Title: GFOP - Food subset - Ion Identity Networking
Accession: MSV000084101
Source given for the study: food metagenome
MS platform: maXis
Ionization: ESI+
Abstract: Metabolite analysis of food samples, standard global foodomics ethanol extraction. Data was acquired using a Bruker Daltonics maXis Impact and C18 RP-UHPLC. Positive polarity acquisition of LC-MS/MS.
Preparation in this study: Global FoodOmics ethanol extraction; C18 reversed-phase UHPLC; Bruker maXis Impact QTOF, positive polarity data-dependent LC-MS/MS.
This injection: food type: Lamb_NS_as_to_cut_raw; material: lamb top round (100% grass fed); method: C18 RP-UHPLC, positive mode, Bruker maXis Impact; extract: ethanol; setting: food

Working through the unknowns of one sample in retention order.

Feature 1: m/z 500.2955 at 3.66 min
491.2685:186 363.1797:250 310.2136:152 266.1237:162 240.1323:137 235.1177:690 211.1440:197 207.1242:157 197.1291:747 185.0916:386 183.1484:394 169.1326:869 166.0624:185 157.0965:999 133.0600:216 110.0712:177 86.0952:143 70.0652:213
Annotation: Small ions: 86.0952 C5H12N+, 70.0652 C4H8N+. Often a marker: 70.0652 (proline immonium); isomers are possible. No formula scored well. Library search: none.

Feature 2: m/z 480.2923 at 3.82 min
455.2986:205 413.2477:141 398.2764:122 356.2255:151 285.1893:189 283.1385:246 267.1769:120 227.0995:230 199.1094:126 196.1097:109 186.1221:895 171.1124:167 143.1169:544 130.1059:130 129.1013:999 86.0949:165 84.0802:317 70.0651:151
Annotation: Small ions: 86.0949 C5H12N+, 84.0802 C5H10N+, 70.0651 C4H8N+. Often a marker: 86.0949 (leucine or isoleucine immonium), 84.0802 (lysine or pipecolate immonium), 70.0651 (proline immonium); isomers are possible. No formula scored well. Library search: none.

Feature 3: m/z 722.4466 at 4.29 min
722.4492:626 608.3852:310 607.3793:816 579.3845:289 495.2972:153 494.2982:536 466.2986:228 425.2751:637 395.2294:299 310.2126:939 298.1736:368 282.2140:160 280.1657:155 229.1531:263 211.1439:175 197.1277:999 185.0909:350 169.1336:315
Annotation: Small ions: 169.1336 C9H17N2O+. No formula scored well. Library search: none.

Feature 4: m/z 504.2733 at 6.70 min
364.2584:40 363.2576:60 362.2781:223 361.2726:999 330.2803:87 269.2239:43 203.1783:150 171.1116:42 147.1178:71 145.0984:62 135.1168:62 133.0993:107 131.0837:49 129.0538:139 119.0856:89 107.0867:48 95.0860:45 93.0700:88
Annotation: Small ions: 135.1168 C10H15+, 119.0856 C9H11+, 93.0700 C7H9+. No formula scored well. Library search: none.

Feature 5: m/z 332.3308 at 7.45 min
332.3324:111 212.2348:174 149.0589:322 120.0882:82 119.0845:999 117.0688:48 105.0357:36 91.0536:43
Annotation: [M]+ of C23H42N; probably dodecyl-[(4-ethylphenyl)methyl]-dimethylazanium, CCCCCCCCCCCC[N+](C)(C)Cc1ccc(CC)cc1 or a near isomer. (p = 0.75).
Structure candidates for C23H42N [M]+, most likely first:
  dodecyl-[(4-ethylphenyl)methyl]-dimethylazanium, CCCCCCCCCCCC[N+](C)(C)Cc1ccc(CC)cc1: 0.75
  other: 0.25
Fragment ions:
  91.0536 C7H7+
  117.0688 C9H9+
  119.0845 C9H11+
  212.2348 C14H30N+
  332.3324 C23H42N+ precursor

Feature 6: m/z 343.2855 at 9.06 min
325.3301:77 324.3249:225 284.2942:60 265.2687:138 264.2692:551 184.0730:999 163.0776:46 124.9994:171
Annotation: Ranked ion formulas (unconfirmed): C21H35N4+ (score 0.09, explains 47%). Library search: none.

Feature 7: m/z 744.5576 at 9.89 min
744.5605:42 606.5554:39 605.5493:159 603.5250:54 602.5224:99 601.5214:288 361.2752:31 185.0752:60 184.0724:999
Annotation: Composition C41H79NO8P+; not identified further. Likely class: Glycerophospholipids. A better scan would help confirm this. (p = 0.92).
Fragment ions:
  184.0724 C5H15NO4P+
  605.5493 C39H73O4+

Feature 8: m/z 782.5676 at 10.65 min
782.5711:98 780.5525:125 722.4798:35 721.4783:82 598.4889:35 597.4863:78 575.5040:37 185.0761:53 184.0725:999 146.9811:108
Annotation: Ion formula probably C44H81NO8P+. (p = 0.70).
Fragment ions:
  184.0725 C5H15NO4P+
  782.5711 C44H81NO8P+ precursor

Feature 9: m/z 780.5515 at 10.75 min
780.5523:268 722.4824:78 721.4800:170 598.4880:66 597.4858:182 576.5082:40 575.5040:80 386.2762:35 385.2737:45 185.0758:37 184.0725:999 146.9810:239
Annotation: Ion formula probably C42H80NNaO8P+. (p = 0.62).
Fragment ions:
  146.9810 C2H5NaO4P+
  385.2737 C25H37O3+
  721.4800 C39H71NaO8P+ (C3H9N lost)
  780.5523 C42H80NNaO8P+ precursor

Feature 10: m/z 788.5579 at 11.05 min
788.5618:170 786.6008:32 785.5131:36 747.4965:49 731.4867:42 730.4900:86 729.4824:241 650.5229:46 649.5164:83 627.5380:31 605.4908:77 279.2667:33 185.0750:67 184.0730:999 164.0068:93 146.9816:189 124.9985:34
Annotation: Ion formula probably C44H80NNaO7P+. (p = 0.58).
Fragment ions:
  146.9816 C2H5NaO4P+
  164.0068 C2H8NNaO4P+
  729.4824 C41H71NaO7P+ (C3H9N lost)
  788.5618 C44H80NNaO7P+ precursor

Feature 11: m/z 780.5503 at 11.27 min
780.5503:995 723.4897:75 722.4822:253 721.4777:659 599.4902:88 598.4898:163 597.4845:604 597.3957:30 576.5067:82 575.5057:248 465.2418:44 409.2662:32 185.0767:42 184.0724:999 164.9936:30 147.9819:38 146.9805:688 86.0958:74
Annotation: Ion formula probably C42H80NNaO8P+. Likely class: Glycerophospholipids. (p = 0.62).
Fragment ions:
  86.0958 C5H12N+
  146.9805 C2H5NaO4P+
  721.4777 C39H71NaO8P+ (C3H9N lost)
  723.4897 C39H73NaO8P+ (C3H7N lost)
  780.5503 C42H80NNaO8P+ precursor

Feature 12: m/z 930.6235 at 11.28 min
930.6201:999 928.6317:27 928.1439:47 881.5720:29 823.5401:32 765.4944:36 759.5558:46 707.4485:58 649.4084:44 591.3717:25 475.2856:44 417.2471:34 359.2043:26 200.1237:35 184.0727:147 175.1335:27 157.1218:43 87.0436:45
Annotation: Small ions: 87.0436 C4H7O2+. No formula scored well. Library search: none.

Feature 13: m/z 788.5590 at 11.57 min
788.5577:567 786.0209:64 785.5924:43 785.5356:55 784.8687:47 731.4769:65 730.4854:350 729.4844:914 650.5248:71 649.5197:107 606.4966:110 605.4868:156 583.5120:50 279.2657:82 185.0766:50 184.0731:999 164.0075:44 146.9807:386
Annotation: Ion formula probably C44H80NNaO7P+. Likely class: Glycerophospholipids. (p = 0.58).
Fragment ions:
  146.9807 C2H5NaO4P+
  164.0075 C2H8NNaO4P+
  583.5120 C34H73NaO3P+
  649.5197 C43H69O4+
  729.4844 C41H71NaO7P+ (C3H9N lost)

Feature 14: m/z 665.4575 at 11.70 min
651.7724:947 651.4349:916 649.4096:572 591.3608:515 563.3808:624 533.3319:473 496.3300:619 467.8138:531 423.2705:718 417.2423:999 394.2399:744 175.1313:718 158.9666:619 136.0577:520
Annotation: Ion formula probably C42H64O4P+. What was isolated is the M+2 isotope of that ion.

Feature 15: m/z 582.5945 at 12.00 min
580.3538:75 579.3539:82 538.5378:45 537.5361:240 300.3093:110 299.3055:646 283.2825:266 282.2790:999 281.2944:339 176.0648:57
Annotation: [M+NH4]+ of C36H72N2O2; probably N-[2-(hexadecanoylamino)ethyl]octadecanamide, CCCCCCCCCCCCCCCCCC(=O)NCCNC(=O)CCCCCCCCCCCCCCC or a near isomer. (p = 0.71).
Structure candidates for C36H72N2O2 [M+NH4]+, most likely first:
  N-[2-(hexadecanoylamino)ethyl]octadecanamide, CCCCCCCCCCCCCCCCCC(=O)NCCNC(=O)CCCCCCCCCCCCCCC: 0.71
  other: 0.29
Fragment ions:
  281.2944 C18H37N2+
  282.2790 C18H36NO+
  299.3055 C18H39N2O+
  537.5361 C34H69N2O2+ (C2H7N lost)

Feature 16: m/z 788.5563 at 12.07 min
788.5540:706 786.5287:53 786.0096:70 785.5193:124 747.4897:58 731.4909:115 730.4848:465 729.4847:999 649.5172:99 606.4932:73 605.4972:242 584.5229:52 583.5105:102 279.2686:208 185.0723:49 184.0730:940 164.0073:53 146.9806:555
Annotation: Ion formula probably C44H80NNaO7P+. (p = 0.58).
Fragment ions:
  146.9806 C2H5NaO4P+
  164.0073 C2H8NNaO4P+
  279.2686 C19H35O+
  605.4972 C36H71NaO3P+
  729.4847 C41H71NaO7P+ (C3H9N lost)
  788.5540 C44H80NNaO7P+ precursor

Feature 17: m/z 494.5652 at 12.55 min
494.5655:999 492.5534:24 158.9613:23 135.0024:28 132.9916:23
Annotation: Ion formula probably C34H72N+.

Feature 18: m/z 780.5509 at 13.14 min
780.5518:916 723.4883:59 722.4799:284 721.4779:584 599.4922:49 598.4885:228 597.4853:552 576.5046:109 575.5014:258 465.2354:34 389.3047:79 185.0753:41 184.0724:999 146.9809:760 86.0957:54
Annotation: Ion formula probably C42H80NNaO8P+. Likely class: Glycerophospholipids. (p = 0.62).
Fragment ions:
  86.0957 C5H12N+
  146.9809 C2H5NaO4P+
  389.3047 C25H41O3+
  721.4779 C39H71NaO8P+ (C3H9N lost)
  723.4883 C39H73NaO8P+ (C3H7N lost)
  780.5518 C42H80NNaO8P+ precursor

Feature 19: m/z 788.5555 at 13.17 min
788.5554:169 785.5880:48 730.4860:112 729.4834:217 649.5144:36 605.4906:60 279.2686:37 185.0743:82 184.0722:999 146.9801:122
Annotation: Ion formula probably C44H80NNaO7P+. (p = 0.58).
Fragment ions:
  146.9801 C2H5NaO4P+
  729.4834 C41H71NaO7P+ (C3H9N lost)
  788.5554 C44H80NNaO7P+ precursor
